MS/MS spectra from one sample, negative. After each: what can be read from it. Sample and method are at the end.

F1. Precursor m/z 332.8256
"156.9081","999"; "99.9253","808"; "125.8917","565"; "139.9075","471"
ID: Reads as inorganic or metal-containing ion. (p = 0.65).

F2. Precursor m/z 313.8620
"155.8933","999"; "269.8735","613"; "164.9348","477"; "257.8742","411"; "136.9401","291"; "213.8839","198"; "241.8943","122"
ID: Reads as inorganic or metal-containing ion. (p = 0.65).

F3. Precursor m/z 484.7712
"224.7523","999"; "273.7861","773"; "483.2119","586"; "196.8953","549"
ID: Reads as inorganic or metal-containing ion. (p = 0.65).

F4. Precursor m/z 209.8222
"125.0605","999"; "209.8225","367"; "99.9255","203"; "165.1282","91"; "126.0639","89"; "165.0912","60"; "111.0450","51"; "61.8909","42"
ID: No formula scored well. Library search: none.

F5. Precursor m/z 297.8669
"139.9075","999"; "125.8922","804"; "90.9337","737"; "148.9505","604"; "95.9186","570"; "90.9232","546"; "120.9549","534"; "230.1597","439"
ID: Reads as inorganic or metal-containing ion. (p = 0.65).

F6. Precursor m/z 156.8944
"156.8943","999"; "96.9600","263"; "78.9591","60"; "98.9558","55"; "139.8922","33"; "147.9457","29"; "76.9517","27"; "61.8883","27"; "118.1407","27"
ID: Reads as inorganic or metal-containing ion. (p = 0.65).

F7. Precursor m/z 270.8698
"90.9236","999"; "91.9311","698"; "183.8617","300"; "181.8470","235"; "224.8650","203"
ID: Reads as inorganic or metal-containing ion. (p = 0.80).

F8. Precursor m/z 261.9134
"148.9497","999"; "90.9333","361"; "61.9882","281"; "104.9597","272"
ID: Reads as inorganic or metal-containing ion. (p = 0.65).
